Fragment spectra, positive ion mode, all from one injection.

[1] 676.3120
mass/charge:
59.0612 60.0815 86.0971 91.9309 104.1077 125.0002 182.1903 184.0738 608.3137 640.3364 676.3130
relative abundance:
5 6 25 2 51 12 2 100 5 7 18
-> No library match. Formula: undetermined. Low-mass fragments fit 104.1077 C5H14NO+, 86.0971 C5H12N+, 60.0815 C3H10N+. RT 132 s.

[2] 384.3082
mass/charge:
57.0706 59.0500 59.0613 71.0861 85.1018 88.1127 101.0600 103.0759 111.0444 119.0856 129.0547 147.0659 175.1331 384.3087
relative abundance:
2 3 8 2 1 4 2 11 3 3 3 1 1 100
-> Ion formula probably C20H43NNaO4+. This ion alone may not settle the call. (p = 0.88). RT 132 s.
Annotated peaks: 384.3087: C20H43NNaO4+ precursor; 175.1331: C9H19O3+; 147.0659: C6H11O4+; 129.0547: C6H9O3+; 119.0856: C9H11+; 111.0444: C6H7O2+; 103.0759: C5H11O2+; 101.0600: C5H9O2+; 88.1127: C5H14N+; 85.1018: C6H13+; 71.0861: C5H11+; 59.0500: C3H7O+; 57.0706: C4H9+

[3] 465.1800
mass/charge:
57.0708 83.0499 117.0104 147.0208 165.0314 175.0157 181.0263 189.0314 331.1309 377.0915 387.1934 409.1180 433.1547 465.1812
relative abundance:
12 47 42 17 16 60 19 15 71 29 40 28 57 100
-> Ion formula probably C20H35O8P2+. This ion alone may not settle the call. (p = 0.67). RT 133 s.
Annotated peaks: 465.1812: C20H35O8P2+ precursor; 433.1547: C19H31O7P2+ (CH4O lost); 409.1180: C16H27O8P2+ (C4H8 lost); 377.0915: C15H23O7P2+ (C5H12O lost); 189.0314: C7H10O4P+; 181.0263: C5H10O5P+; 175.0157: C6H8O4P+; 165.0314: C5H10O4P+; 147.0208: C5H8O3P+; 83.0499: C5H7O+; 57.0708: C4H9+

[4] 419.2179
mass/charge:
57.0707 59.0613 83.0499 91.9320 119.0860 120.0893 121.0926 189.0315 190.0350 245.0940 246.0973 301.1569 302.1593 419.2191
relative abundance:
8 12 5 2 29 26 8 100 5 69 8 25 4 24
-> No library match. Ranked ion formulas (unconfirmed): C22H31N2O6+ (92% of fragment height). Low-mass fragments fit 119.0860 C9H11+, 59.0613 C2H7N2+, 57.0707 C4H9+. RT 133 s.

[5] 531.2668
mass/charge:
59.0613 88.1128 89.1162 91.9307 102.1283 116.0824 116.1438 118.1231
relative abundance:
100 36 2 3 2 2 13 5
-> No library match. Formula: undetermined. Low-mass fragments fit 116.1438 C7H18N+, 88.1128 C5H14N+, 59.0613 C2H7N2+. RT 133 s.

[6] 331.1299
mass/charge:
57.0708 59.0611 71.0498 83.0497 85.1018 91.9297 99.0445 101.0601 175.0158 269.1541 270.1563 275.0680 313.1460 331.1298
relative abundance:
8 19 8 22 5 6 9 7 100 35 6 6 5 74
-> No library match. Formula: undetermined. Low-mass fragments fit 85.1018 C6H13+, 59.0611 C2H7N2+, 57.0708 C4H9+. RT 134 s.

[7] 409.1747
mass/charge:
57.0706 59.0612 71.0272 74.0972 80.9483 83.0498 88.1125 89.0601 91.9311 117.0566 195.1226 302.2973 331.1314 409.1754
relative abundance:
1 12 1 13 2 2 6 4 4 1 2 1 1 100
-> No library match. Ranked ion formulas (unconfirmed): C23H25N2O5+ (77% of fragment height). Mass differences fit C6H6 to 331.1314. Low-mass fragments fit 89.0601 C4H9O2+, 88.1125 C5H14N+, 74.0972 C4H12N+, 59.0612 C2H7N2+, 57.0706 C4H9+. RT 136 s.

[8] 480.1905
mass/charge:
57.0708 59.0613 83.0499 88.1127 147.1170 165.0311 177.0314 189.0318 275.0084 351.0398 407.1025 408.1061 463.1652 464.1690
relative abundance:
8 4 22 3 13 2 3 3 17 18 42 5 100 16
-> Ion formula probably C20H36NO8P2+. (p = 0.64). RT 136 s.
Candidates for C20H32O8P2 [M+NH4]+, with the chance of each: COP1(=O)OCC2(CO1)COP(=O)(Oc1ccc(C(C)(C)C)cc1C(C)(C)C)OC2 (in silico): 0.12; not listed: 0.88
Annotated peaks: 463.1652: C20H33O8P2+ (NH3 lost); 407.1025: C16H25O8P2+ (C4H11N lost); 351.0398: C12H17O8P2+ (C8H19N lost); 275.0084: C6H13O8P2+; 147.1170: C11H15+; 83.0499: C5H7O+; 57.0708: C4H9+

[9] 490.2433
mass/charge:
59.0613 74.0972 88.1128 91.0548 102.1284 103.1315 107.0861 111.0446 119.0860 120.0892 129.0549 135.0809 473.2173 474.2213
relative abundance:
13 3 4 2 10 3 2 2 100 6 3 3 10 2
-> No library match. Ranked ion formulas (unconfirmed): C21H36N3O10+ (96% of fragment height). Low-mass fragments fit 119.0860 C9H11+, 102.1284 C6H16N+, 59.0613 C2H7N2+. RT 137 s.

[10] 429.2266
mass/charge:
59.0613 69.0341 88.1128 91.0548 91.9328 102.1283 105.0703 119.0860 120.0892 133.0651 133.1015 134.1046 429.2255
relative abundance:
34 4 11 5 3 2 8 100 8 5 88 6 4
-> Ion formula probably C25H33O6+. A better scan would help confirm this. (p = 0.73). RT 138 s.
Annotated peaks: 429.2255: C25H33O6+ precursor; 133.1015: C10H13+; 133.0651: C9H9O+; 119.0860: C9H11+; 105.0703: C8H9+; 91.0548: C7H7+

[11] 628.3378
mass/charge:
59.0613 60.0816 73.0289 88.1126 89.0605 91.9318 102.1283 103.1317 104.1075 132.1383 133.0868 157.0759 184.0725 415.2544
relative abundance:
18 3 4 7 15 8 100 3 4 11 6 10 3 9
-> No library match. Formula: undetermined. Low-mass fragments fit 132.1383 C7H18NO+, 102.1283 C6H16N+, 89.0605 C4H9O2+, 88.1126 C5H14N+, 59.0613 C2H7N2+. RT 138 s.

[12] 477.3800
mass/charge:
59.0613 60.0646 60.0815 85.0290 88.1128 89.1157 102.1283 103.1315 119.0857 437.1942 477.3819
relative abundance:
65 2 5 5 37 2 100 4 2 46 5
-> Ion formula probably C26H53O7+. This ion alone may not settle the call. Some main peaks are unassigned, so the spectrum may be mixed. RT 138 s.

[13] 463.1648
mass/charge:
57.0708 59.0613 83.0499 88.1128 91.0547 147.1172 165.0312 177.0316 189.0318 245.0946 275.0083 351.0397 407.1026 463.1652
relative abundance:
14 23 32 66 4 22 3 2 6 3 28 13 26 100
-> Ion formula probably C20H33O8P2+. A better scan would help confirm this. (p = 0.73). RT 139 s.
Candidates for C20H32O8P2 [M+H]+, with the chance of each: COP1(=O)OCC2(CO1)COP(=O)(Oc1ccc(C(C)(C)C)cc1C(C)(C)C)OC2 (in silico): 0.10; not listed: 0.90
Annotated peaks: 463.1652: C20H33O8P2+ precursor; 407.1026: C16H25O8P2+ (C4H8 lost); 351.0397: C12H17O8P2+ (C8H16 lost); 275.0083: C6H13O8P2+ (C14H20 lost); 245.0946: C11H18O4P+; 189.0318: C7H10O4P+; 165.0312: C5H10O4P+; 147.1172: C11H15+; 91.0547: C7H7+; 83.0499: C5H7O+; 57.0708: C4H9+

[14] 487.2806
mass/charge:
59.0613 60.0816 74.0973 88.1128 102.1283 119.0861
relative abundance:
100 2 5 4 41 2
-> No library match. Ranked ion formulas (unconfirmed): C27H39N2O6+ (91% of fragment height). Low-mass fragments fit 102.1283 C6H16N+, 74.0973 C4H12N+, 59.0613 C2H7N2+. RT 139 s.

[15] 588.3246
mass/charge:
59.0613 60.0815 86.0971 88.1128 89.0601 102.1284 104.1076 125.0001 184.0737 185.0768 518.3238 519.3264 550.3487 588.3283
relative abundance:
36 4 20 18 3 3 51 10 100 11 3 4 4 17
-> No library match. Formula: undetermined. Low-mass fragments fit 104.1076 C5H14NO+, 88.1128 C5H14N+, 86.0971 C5H12N+, 59.0613 C2H7N2+. RT 140 s.

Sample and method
Source: Homo sapiens
Acquired on: Q-Exactive
Preparation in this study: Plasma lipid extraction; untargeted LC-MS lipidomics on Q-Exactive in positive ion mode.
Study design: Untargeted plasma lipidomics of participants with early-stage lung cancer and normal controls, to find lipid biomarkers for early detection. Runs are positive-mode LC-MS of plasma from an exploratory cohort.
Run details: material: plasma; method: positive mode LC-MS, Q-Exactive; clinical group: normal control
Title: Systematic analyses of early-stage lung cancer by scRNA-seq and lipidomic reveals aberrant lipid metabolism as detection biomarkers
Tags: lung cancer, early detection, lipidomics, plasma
